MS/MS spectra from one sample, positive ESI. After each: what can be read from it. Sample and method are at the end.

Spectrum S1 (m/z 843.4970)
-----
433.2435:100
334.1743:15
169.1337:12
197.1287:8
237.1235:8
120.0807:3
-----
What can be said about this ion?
Ion C40H68N8NaO10+, likely [2M+Na]+ of C20H34N4O5; structure open. This ion alone may not settle the call. Retention 218 s.
Peaks: 237.1235: C12H17N2O3+; 197.1287: C10H17N2O2+; 169.1337: C9H17N2O+

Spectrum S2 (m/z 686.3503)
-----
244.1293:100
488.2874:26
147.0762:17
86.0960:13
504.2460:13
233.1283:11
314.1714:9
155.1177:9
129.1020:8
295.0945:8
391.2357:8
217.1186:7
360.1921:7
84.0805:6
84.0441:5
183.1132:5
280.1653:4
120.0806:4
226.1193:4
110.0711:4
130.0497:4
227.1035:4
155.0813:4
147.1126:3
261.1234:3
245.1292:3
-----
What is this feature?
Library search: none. No formula scored well. Fragments with one fitting formula: 155.1177 C8H15N2O+, 147.0762 C5H11N2O3+, 129.1020 C6H13N2O+, 86.0960 C5H12N+, 84.0805 C5H10N+, 84.0441 C4H6NO+. Retention 204 s.

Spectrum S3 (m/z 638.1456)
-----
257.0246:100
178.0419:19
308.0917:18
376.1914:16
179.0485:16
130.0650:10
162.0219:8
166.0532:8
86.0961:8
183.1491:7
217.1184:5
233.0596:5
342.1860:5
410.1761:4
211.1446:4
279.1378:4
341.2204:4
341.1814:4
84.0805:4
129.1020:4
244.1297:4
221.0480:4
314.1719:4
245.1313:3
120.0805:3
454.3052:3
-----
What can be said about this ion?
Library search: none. No formula scored well. Fragments with one fitting formula: 130.0650 C9H8N+, 86.0961 C5H12N+. Retention 209 s.

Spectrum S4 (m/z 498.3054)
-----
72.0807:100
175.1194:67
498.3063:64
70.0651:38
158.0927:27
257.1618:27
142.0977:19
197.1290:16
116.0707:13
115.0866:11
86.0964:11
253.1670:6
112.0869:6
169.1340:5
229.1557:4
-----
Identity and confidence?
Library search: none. No formula scored well. Fragments with one fitting formula: 158.0927 C6H12N3O2+, 142.0977 C6H12N3O+, 116.0707 C5H10NO2+, 115.0866 C5H11N2O+, 112.0869 C5H10N3+, 86.0964 C5H12N+, 72.0807 C4H10N+, 70.0651 C4H8N+. Commonly read as 70.0651 (proline immonium), though other structures fit. Retention 195 s.

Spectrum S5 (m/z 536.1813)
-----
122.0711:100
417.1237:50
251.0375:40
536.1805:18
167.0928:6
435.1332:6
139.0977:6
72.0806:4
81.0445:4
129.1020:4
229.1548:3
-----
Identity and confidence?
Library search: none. No formula scored well. Fragments with one fitting formula: 167.0928 C7H11N4O+, 139.0977 C6H11N4+, 122.0711 C6H8N3+. Retention 171 s.

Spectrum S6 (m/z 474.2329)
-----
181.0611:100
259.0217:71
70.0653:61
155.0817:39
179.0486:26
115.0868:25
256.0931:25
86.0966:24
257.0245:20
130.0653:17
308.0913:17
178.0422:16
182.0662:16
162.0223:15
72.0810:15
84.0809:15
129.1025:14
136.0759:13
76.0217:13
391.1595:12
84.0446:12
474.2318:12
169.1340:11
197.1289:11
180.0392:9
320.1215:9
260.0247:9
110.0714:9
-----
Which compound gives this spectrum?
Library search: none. No formula scored well. Fragments with one fitting formula: 169.1340 C9H17N2O+, 155.0817 C7H11N2O2+, 136.0759 C8H10NO+, 130.0653 C9H8N+, 129.1025 C6H13N2O+, 115.0868 C5H11N2O+, 110.0714 C5H8N3+, 86.0966 C5H12N+, 84.0809 C5H10N+, 84.0446 C4H6NO+, 72.0810 C4H10N+, 70.0653 C4H8N+. Commonly read as 130.0653 (indole methylene), 86.0966 (leucine or isoleucine immonium), 70.0653 (proline immonium), though other structures fit. Retention 167 s.

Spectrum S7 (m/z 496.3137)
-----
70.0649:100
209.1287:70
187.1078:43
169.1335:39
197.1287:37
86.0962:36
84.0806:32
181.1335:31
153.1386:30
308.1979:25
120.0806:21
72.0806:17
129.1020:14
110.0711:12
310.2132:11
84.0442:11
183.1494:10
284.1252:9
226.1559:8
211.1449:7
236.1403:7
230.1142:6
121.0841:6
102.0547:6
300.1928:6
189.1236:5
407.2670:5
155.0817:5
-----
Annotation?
Best ion formula, uncertain: C24H42N5O6+. Retention 220 s.
Peaks: 310.2132: C16H28N3O3+; 308.1979: C16H26N3O3+; 300.1928: C14H26N3O4+; 284.1252: C12H18N3O5+; 236.1403: C12H18N3O2+; 230.1142: C9H16N3O4+; 226.1559: C11H20N3O2+; 211.1449: C11H19N2O2+; 209.1287: C11H17N2O2+; 197.1287: C10H17N2O2+; 189.1236: C8H17N2O3+; 187.1078: C8H15N2O3+; 183.1494: C10H19N2O+; 181.1335: C10H17N2O+; 169.1335: C9H17N2O+; 155.0817: C7H11N2O2+; 153.1386: C9H17N2+; 129.1020: C6H13N2O+; 120.0806: C8H10N+; 110.0711: C5H8N3+; 102.0547: C4H8NO2+; 86.0962: C5H12N+; 84.0806: C5H10N+; 84.0442: C4H6NO+; 72.0806: C4H10N+; 70.0649: C4H8N+

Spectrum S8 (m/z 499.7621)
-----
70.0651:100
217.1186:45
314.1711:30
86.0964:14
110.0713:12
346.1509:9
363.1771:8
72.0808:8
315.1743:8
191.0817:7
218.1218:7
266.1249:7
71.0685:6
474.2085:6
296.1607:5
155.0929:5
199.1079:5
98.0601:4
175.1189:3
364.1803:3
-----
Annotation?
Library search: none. No formula scored well. Fragments with one fitting formula: 110.0713 C5H8N3+, 86.0964 C5H12N+, 72.0808 C4H10N+, 70.0651 C4H8N+. Commonly read as 70.0651 (proline immonium), though other structures fit. Retention 196 s.

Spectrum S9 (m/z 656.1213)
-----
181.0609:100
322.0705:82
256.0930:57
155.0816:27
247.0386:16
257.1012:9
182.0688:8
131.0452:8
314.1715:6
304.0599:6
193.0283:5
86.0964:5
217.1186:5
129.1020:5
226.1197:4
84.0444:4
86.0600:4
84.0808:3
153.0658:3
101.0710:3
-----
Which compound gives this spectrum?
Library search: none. No formula scored well. Fragments with one fitting formula: 155.0816 C7H11N2O2+, 86.0964 C5H12N+. Retention 179 s.

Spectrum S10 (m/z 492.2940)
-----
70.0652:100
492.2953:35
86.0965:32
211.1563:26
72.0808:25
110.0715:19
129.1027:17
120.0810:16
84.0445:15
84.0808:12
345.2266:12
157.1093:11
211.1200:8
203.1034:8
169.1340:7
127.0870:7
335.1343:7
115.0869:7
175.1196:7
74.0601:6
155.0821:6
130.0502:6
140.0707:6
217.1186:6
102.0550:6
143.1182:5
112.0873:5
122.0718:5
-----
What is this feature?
Ion C23H38N7O5+, likely [M+H]+ of C23H37N7O5; structure open. Class: Polypeptides. Retention 184 s.
Peaks: 492.2953: precursor; 335.1343: C15H19N4O5+; 217.1186: C9H17N2O4+; 211.1563: C10H19N4O+; 175.1196: C6H15N4O2+; 169.1340: C9H17N2O+; 157.1093: C6H13N4O+; 155.0821: C7H11N2O2+; 143.1182: C7H15N2O+; 140.0707: C7H10NO2+; 130.0502: C5H8NO3+; 129.1027: C6H13N2O+; 127.0870: C6H11N2O+; 122.0718: C6H8N3+; 120.0810: C8H10N+; 115.0869: C5H11N2O+; 112.0873: C5H10N3+; 110.0715: C5H8N3+; 102.0550: C4H8NO2+; 86.0965: C5H12N+; 84.0808: C5H10N+; 84.0445: C4H6NO+; 74.0601: C3H8NO+; 72.0808: C4H10N+; 70.0652: C4H8N+

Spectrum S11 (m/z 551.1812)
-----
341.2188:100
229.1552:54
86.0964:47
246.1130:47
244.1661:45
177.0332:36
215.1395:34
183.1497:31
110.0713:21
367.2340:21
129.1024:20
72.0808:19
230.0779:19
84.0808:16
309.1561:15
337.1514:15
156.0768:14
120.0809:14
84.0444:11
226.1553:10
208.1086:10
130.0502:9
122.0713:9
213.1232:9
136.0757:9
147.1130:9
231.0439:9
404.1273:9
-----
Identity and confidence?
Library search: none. No formula scored well. Fragments with one fitting formula: 156.0768 C6H10N3O2+, 147.1130 C6H15N2O2+, 136.0757 C8H10NO+, 130.0502 C5H8NO3+, 129.1024 C6H13N2O+, 122.0713 C6H8N3+, 120.0809 C8H10N+, 110.0713 C5H8N3+, 86.0964 C5H12N+, 84.0808 C5H10N+, 84.0444 C4H6NO+, 72.0808 C4H10N+. Commonly read as 110.0713 (histidine immonium), 86.0964 (leucine or isoleucine immonium), 84.0808 (lysine or pipecolate immonium), though other structures fit. Retention 213 s.

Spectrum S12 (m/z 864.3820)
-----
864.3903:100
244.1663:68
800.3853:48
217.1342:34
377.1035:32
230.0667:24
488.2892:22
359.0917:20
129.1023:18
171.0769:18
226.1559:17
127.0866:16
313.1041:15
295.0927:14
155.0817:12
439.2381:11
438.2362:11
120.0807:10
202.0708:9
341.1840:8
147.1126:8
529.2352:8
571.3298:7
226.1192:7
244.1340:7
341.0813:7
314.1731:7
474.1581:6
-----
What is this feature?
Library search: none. No formula scored well. Fragments with one fitting formula: 171.0769 C7H11N2O3+, 155.0817 C7H11N2O2+, 147.1126 C6H15N2O2+, 129.1023 C6H13N2O+, 127.0866 C6H11N2O+, 120.0807 C8H10N+. Retention 208 s.

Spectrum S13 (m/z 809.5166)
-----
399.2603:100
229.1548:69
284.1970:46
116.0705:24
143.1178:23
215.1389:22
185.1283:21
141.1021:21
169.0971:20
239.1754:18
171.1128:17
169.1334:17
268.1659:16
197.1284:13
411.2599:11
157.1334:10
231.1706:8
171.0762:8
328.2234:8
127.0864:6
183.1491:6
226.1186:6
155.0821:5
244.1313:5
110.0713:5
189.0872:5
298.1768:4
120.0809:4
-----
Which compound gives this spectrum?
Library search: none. No formula scored well. Fragments with one fitting formula: 171.1128 C8H15N2O2+, 171.0762 C7H11N2O3+, 169.1334 C9H17N2O+, 169.0971 C8H13N2O2+, 157.1334 C8H17N2O+, 143.1178 C7H15N2O+, 141.1021 C7H13N2O+, 127.0864 C6H11N2O+, 116.0705 C5H10NO2+. Retention 218 s.

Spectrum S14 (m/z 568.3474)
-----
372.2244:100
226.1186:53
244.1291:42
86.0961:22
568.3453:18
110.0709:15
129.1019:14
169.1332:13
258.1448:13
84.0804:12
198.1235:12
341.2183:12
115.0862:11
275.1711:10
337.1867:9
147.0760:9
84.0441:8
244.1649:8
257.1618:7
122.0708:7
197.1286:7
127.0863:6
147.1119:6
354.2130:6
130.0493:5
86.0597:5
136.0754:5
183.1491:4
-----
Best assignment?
[M+H]+ of C26H45N7O7; a weak lead is CC(C)C(NC(=O)C1CCCN1)C(=O)N1CCCC1C(=O)NC(CCC(N)=O)C(=O)NC(CCCCN)C(=O)O or something close to it. Class: Polypeptides. Retention 178 s.
Peaks: 568.3453: precursor; 372.2244: C16H30N5O5+; 354.2130: C16H28N5O4+; 341.2183: C16H29N4O4+; 337.1867: C16H25N4O4+; 275.1711: C11H23N4O4+; 258.1448: C11H20N3O4+; 257.1618: C11H21N4O3+; 244.1649: C11H22N3O3+; 244.1291: C10H18N3O4+; 226.1186: C10H16N3O3+; 198.1235: C9H16N3O2+; 197.1286: C10H17N2O2+; 183.1491: C10H19N2O+; 169.1332: C9H17N2O+; 147.0760: C5H11N2O3+; 136.0754: C8H10NO+; 130.0493: C5H8NO3+; 129.1019: C6H13N2O+; 127.0863: C6H11N2O+; 122.0708: C6H8N3+; 115.0862: C5H11N2O+; 110.0709: C5H8N3+; 86.0961: C5H12N+; 86.0597: C4H8NO+; 84.0804: C5H10N+; 84.0441: C4H6NO+

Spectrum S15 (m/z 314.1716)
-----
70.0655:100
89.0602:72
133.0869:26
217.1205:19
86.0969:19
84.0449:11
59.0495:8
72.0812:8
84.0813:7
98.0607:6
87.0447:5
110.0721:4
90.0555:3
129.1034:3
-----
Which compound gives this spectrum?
Best ion formula, uncertain: C14H24N3O5+. This spectrum alone may not be enough to confirm it. Retention 194 s.
Peaks: 217.1205: C12H15N3O+•; 110.0721: C5H8N3+; 98.0607: C5H8NO+; 89.0602: C4H9O2+; 87.0447: C4H7O2+; 86.0969: C5H12N+; 84.0813: C5H10N+; 84.0449: C4H6NO+; 72.0812: C4H10N+; 70.0655: C4H8N+; 59.0495: C3H7O+

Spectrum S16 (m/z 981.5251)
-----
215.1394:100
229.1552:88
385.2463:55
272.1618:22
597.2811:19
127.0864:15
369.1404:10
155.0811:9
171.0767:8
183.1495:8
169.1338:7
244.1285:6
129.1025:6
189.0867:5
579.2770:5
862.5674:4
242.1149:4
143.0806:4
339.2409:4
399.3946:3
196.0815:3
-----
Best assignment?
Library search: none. No formula scored well. Fragments with one fitting formula: 171.0767 C7H11N2O3+, 169.1338 C9H17N2O+, 129.1025 C6H13N2O+, 127.0864 C6H11N2O+. Retention 200 s.

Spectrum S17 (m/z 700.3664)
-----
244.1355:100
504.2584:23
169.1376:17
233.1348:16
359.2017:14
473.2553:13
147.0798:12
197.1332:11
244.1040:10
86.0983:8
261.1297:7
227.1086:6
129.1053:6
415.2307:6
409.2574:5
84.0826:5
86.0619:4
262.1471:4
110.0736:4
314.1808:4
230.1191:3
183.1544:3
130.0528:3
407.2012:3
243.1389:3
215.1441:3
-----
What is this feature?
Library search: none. No formula scored well. Retention 220 s.

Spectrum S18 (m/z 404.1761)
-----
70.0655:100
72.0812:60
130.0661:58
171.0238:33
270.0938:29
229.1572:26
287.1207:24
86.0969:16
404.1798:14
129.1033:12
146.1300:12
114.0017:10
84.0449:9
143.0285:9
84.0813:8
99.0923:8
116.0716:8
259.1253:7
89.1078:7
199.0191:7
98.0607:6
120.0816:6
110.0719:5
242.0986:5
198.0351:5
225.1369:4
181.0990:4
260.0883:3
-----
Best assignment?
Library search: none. No formula scored well. Fragments with one fitting formula: 99.0923 C5H11N2+, 98.0607 C5H8NO+, 89.1078 C4H13N2+, 86.0969 C5H12N+, 84.0813 C5H10N+, 84.0449 C4H6NO+, 72.0812 C4H10N+, 70.0655 C4H8N+. Commonly read as 86.0969 (leucine or isoleucine immonium), 70.0655 (proline immonium), though other structures fit. Retention 211 s.

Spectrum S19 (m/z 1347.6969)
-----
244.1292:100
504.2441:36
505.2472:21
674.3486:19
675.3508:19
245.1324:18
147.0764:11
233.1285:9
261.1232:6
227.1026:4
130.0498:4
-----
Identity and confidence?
Best ion formula, uncertain: C64H95N14O18+. Retention 180 s.
Candidates for C32H47N7O9 [2M+H]+, with the chance of each: CC(N)C(=O)NC(C(=O)N1CCCC1C(=O)NC(Cc1ccc(O)cc1)C(=O)N1CCCC1C(=O)NC(CCC(N)=O)C(=O)O)C(C)C: 30%; CCC(C)C(NC(=O)CN)C(=O)N1CCCC1C(=O)NC(Cc1ccc(O)cc1)C(=O)N1CCCC1C(=O)NC(CCC(N)=O)C(=O)O (in silico): 6%; something else: 64%
Peaks: 261.1232: C14H17N2O3+; 244.1292: C10H18N3O4+; 233.1285: C13H17N2O2+; 147.0764: C5H11N2O3+

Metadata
Source: Escherichia coli
Instrument: Orbitrap ID-X
Study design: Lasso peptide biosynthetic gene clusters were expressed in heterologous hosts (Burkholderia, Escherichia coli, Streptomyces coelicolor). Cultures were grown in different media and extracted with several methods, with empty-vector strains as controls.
Extract: XAD resin
Method: Orbitrap ID-X LC-MS/MS
Title: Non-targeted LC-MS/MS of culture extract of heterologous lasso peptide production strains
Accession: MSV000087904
